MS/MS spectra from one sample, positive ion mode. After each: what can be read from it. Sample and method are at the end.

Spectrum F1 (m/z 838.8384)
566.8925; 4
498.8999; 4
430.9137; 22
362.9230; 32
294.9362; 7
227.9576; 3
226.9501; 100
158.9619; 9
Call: Likely salt cluster ion: C12H8O20F6Na11+. Estimated probability 0.89. RT = 737 s

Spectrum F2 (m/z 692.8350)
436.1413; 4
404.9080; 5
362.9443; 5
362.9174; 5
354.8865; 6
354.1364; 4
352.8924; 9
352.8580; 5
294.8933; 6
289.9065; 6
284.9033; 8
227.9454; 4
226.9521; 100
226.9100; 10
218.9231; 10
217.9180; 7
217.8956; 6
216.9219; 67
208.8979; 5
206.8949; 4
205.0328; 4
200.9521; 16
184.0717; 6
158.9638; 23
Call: Reads as inorganic or metal-containing ion. Estimated probability 0.80. RT = 730 s

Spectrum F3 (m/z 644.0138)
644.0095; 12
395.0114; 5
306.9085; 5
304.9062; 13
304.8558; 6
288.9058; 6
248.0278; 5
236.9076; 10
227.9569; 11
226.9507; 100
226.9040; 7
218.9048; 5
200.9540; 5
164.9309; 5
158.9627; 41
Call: Reads as inorganic or metal-containing ion. A better scan would help confirm this. Estimated probability 0.78. RT = 740 s

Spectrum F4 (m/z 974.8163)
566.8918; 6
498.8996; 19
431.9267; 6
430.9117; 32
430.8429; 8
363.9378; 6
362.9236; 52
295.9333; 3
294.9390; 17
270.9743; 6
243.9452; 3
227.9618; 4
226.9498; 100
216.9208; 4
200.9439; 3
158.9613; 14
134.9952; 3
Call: Likely salt cluster ion: C14H14O28Na15+. Estimated probability 0.65. RT = 724 s

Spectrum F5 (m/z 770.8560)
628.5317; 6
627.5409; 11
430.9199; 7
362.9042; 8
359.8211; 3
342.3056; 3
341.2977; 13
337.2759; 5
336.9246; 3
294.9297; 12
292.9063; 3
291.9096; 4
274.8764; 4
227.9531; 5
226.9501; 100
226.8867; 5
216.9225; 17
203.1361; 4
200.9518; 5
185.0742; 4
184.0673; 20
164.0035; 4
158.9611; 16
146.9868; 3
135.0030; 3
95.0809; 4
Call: Likely salt cluster ion: C11H7O18F6Na10+. A better scan would help confirm this. Estimated probability 0.87. RT = 730 s

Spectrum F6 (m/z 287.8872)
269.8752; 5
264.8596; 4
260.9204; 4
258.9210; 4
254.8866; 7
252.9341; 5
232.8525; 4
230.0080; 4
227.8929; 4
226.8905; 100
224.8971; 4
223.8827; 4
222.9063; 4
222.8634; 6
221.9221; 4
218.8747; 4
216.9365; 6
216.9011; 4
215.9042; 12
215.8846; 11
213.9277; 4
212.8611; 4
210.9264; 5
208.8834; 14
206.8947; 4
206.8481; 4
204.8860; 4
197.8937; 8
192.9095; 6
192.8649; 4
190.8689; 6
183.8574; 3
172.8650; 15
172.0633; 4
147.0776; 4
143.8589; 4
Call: Reads as inorganic or metal-containing ion. A better scan would help confirm this. Estimated probability 0.78. RT = 755 s

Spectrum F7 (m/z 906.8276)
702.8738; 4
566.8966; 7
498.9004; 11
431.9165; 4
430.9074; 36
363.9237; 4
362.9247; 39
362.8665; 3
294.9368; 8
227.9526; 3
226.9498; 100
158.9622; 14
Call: Likely salt cluster ion: C13H13O26Na14+. Estimated probability 0.90. RT = 738 s

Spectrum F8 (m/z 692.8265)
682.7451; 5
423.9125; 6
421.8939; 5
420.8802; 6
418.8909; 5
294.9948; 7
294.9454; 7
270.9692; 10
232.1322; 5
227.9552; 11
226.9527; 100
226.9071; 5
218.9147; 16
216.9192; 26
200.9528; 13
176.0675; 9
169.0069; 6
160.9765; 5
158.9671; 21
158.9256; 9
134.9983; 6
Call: Reads as inorganic or metal-containing ion. Estimated probability 0.80. RT = 718 s

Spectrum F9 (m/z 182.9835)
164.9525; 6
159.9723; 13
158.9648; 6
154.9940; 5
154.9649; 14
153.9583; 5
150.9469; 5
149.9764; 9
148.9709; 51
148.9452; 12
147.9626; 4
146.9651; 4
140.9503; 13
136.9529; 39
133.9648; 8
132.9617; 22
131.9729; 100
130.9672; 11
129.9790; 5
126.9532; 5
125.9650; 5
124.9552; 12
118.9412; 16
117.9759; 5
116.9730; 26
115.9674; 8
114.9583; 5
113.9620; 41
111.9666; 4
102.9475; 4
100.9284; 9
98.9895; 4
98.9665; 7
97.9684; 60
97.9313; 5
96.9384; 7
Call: Reads as inorganic or metal-containing ion. Estimated probability 0.80. RT = 751 s

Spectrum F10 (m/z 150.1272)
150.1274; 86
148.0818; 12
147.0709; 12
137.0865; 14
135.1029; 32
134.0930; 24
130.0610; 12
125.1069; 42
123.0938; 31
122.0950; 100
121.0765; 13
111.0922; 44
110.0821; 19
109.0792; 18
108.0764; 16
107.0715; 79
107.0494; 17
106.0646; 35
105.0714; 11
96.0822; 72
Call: The ion is C10H16N+. A better scan would help confirm this. RT = 732 s

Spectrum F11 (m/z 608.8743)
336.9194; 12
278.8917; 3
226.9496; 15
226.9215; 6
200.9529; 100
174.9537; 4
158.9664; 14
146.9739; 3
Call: Reads as inorganic or metal-containing ion. Estimated probability 0.80. RT = 738 s

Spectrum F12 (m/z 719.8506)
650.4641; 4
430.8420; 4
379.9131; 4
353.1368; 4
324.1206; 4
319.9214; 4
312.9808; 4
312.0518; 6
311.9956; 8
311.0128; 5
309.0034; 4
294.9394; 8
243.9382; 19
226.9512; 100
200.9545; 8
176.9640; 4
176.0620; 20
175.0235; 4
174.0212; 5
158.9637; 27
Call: Likely salt cluster ion: C9H9NO21Na11+. Estimated probability 0.54. RT = 723 s

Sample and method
Source given for the study: animalia
Mass spectrometer: maXis
Preparation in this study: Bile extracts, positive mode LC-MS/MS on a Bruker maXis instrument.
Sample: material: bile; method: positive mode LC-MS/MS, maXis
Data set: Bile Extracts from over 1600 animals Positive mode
